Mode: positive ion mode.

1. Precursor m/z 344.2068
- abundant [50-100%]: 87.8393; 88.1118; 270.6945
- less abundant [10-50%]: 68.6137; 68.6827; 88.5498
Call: Ion formula C17H30NO6+; adduct and structure open. This ion alone may not settle the call. Some main peaks are unassigned, so the spectrum may be mixed. The spectrum may be mixed. RT = 15.9 min CE 30.

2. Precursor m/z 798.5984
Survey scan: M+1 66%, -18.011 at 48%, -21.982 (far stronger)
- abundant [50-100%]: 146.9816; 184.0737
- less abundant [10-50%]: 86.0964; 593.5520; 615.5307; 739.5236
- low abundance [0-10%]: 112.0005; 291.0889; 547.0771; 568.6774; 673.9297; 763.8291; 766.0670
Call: Ion formula C45H85NO8P+; adduct and structure open. This scan alone may not settle the call. RT = 15.9 min CE 30.

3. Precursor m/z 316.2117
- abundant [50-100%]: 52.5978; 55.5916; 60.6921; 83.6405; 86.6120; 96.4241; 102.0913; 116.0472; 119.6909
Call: Best ion formula, uncertain: C16H30NO5+. This scan alone may not settle the call. Some main peaks are unassigned, so the spectrum may be mixed. The spectrum may be mixed. RT = 15.9 min CE 30.

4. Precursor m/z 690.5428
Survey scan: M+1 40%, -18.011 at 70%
- abundant [50-100%]: 299.2576 [C18H35O3+]
- less abundant [10-50%]: 137.2796
Call: Ion formula C38H77NO7P+; adduct and structure open. Likely class: Glycerophospholipids. This scan alone may not settle the call. Estimated probability 0.97. RT = 15.9 min CE 30.

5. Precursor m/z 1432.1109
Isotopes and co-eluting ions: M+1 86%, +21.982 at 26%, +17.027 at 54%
- abundant [50-100%]: 339.2893 [C21H39O3+]
- less abundant [10-50%]: 184.0723 [C5H15NO4P+]; 242.7695; 325.2740 [C20H37O3+]; 378.2773 [C19H41NO4P+]; 607.8088; 667.3147
Call: Best ion formula, uncertain: C80H157N2O14P2+. RT = 15.9 min CE 30.

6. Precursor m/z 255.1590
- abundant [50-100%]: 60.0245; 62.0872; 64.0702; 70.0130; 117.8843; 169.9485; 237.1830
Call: Best ion formula, uncertain: C14H23O4+. This scan alone may not settle the call. Some main peaks are unassigned, so the spectrum may be mixed. The spectrum may be mixed. RT = 15.9 min CE 30.

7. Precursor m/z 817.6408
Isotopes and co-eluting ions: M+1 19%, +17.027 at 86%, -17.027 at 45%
- abundant [50-100%]: 184.0732 [C5H15NO4P+]
- less abundant [10-50%]: 185.0765; 186.0776
- low abundance [0-10%]: 86.0964 [C5H12N+]
Call: Best ion formula, uncertain: C45H90N2O8P+. This ion alone may not settle the call. Estimated probability 0.86. RT = 15.9 min CE 30.

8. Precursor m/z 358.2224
- abundant [50-100%]: 88.1119 [C5H14N+]
- less abundant [10-50%]: 58.0782; 93.9407; 213.1442
Call: Best ion formula, uncertain: C18H32NO6+. This ion alone may not settle the call. Estimated probability 0.84. The spectrum may be mixed. RT = 15.9 min CE 30.

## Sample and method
Source: Caenorhabditis elegans
Mass spectrometer: Thermo Orbitrap ID-X Tribrid
Sample: method: positive mode lipidomics, C18; time: day 1 adult; material: whole worms (day 1 adults); medium: NGM plates with OP50, 51 mM NaCl; genotype: osm-8(dr170) ptr-23(dr180) double mutant; chromatography: Reversed phase; Thermo Accucore Vanquish C18+ UHPLC (100 x 2.1mm, 1.5um)
Dataset: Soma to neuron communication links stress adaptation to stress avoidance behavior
